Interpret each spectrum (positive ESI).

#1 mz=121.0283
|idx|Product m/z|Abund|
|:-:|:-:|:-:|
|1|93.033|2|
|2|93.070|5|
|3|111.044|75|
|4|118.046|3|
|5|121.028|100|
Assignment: Composition C7H5O2+; not identified further. RT 0.8 min.

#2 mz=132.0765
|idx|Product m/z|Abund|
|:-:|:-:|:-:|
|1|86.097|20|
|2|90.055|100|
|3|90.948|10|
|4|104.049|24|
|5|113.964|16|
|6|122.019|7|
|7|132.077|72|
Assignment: [M+H]+ of C4H9N3O2; a weak lead is Creatine, CN(CC(=O)O)C(=N)N or something close to it. Class: Carboxylic acids and derivatives. RT 0.6 min.
Candidates for C4H9N3O2 [M+H]+, with the chance of each: 0.36 Creatine, CN(CC(=O)O)C(=N)N; 0.64 something else

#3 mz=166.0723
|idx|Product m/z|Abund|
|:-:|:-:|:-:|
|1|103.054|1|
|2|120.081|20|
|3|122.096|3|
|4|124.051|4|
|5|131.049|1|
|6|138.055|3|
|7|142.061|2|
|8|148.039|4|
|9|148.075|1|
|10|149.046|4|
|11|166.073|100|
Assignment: Precursor loses NH3 to 149.046. Composition C6H8N5O+; not identified further. This scan alone may not settle the call. RT 0.4 min.

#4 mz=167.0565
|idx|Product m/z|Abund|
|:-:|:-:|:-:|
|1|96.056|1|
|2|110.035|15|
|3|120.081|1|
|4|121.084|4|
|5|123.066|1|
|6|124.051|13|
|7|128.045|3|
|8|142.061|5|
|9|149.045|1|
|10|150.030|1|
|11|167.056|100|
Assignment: Precursor loses HNCO to 124.051. C6H7N4O2+; most likely C6H6N4O2 as [M+H]+. No structure assigned. This scan alone may not settle the call. RT 0.5 min.

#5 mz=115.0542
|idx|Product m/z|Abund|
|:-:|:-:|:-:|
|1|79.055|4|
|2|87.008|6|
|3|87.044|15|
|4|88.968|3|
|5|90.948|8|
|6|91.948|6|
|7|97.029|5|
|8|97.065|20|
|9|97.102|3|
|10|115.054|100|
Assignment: Not annotated. RT 0.8 min.

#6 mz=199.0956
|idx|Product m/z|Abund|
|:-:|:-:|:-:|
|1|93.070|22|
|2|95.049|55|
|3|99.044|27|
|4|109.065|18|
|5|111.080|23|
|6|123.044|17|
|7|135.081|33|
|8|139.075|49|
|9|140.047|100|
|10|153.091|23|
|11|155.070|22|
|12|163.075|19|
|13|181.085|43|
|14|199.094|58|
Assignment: Precursor loses H2O to 181.085, CH2O2 to 153.091, C2H4O2 to 139.075, CH2O2 + H2O to 135.081. By mass alone: 155.070 C8H11O3+, 135.081 C9H11O+, 123.044 C7H7O2+, 111.080 C7H11O+, 109.065 C7H9O+, 99.044 C5H7O2+, 95.049 C6H7O+, 93.070 C7H9+. RT 0.6 min.

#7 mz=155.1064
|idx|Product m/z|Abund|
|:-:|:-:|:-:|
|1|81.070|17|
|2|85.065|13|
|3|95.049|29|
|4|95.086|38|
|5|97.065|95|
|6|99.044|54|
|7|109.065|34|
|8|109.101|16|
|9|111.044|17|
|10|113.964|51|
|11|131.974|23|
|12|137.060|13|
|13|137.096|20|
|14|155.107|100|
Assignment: Precursor loses H2O to 137.096, C2H6O to 109.065, C4H8 to 99.044, C2H4O2 to 95.086. C9H15O2+; most likely C9H14O2 as [M+H]+. No structure assigned. RT 0.7 min.

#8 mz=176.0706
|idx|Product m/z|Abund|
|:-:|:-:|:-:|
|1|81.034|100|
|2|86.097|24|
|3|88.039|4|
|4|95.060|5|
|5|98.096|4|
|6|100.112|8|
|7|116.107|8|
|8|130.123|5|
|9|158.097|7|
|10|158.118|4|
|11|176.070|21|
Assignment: Fragment formulas: 88.039 C3H6NO2+, 81.034 C5H5O+. Best ion formula, uncertain: C10H10NO2+. RT 0.6 min.

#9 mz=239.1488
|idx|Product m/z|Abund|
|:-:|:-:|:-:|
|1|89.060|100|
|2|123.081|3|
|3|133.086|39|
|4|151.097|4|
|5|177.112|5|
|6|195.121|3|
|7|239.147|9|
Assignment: Assigned ions: 177.112 C8H17O4+, 151.097 C6H15O4+, 133.086 C6H13O3+, 89.060 C4H9O2+. [M+H]+ of C10H22O6, probably pentaethylene glycol, OCCOCCOCCOCCOCCO. Class: Organooxygen compounds. RT 0.8 min.
Candidates for C10H22O6 [M+H]+, with the chance of each: 0.87 pentaethylene glycol, OCCOCCOCCOCCOCCO; 0.13 something else

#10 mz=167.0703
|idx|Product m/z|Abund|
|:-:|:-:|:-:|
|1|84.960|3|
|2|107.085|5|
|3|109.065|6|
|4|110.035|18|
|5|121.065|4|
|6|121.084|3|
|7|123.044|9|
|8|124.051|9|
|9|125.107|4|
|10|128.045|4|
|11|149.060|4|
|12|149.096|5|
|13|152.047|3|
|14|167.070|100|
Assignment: Precursor loses H2O to 149.060, CH2O2 to 121.065. C9H11O3+; most likely C9H10O3 as [M+H]+. No structure assigned. RT 0.6 min.

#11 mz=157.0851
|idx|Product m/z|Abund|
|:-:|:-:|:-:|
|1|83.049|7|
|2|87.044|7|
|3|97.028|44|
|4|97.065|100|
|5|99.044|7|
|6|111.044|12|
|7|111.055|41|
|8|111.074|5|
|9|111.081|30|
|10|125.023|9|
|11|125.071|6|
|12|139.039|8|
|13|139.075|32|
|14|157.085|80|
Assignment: Precursor loses H2O to 139.075, CH2O2 to 111.081, C2H6O to 111.044, C2H4O2 to 97.065. By mass alone: 111.081 C7H11O+, 111.055 C5H7N2O+, 111.044 C6H7O2+, 99.044 C5H7O2+, 97.065 C6H9O+, 97.028 C5H5O2+, 87.044 C4H7O2+, 83.049 C5H7O+. RT 0.6 min.

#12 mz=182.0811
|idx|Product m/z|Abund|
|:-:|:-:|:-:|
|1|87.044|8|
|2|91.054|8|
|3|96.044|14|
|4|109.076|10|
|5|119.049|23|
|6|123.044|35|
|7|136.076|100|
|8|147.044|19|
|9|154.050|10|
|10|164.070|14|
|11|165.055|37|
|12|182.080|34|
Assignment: Precursor loses NH3 to 165.055, H2O to 164.070, H2O + NH3 to 147.044, CH2O2 to 136.076. [M+H]+ of C9H11NO3, probably Tyrosine, NC(Cc1ccc(O)cc1)C(=O)O. Class: Carboxylic acids and derivatives. RT 0.4 min.
Candidates for C9H11NO3 [M+H]+, with the chance of each: 0.90 Tyrosine, NC(Cc1ccc(O)cc1)C(=O)O; 0.10 something else

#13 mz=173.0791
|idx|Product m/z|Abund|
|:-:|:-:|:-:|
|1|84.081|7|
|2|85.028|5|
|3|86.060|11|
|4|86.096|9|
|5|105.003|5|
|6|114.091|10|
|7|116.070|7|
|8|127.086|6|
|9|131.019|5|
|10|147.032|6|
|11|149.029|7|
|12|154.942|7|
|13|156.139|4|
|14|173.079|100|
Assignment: By mass alone: 127.086 C6H11N2O+, 116.070 C5H10NO2+, 85.028 C4H5O2+. RT 0.4 min.

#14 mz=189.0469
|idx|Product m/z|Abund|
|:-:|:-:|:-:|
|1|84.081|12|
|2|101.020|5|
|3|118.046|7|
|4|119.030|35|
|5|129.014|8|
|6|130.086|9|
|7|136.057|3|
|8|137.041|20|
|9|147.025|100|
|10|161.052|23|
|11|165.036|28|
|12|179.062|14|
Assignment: Precursor loses CO to 161.052. RT 0.3 min.

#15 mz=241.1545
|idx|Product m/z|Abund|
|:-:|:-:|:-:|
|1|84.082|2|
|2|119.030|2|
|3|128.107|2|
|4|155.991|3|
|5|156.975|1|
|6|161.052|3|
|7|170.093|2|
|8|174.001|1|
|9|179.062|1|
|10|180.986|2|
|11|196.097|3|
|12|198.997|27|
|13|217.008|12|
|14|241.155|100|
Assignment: Precursor loses C2H7N to 196.097. Best ion formula, uncertain: C12H21N2O3+. This scan alone may not settle the call. RT 0.4 min.

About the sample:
Source given for the study: Homo sapiens
Mass spectrometer: Q Exactive
Preparation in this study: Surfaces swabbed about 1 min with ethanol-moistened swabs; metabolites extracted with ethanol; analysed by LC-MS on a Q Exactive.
Material: surface swab
Extract: ethanol
Setting: house
Title: Homechem LCMS data
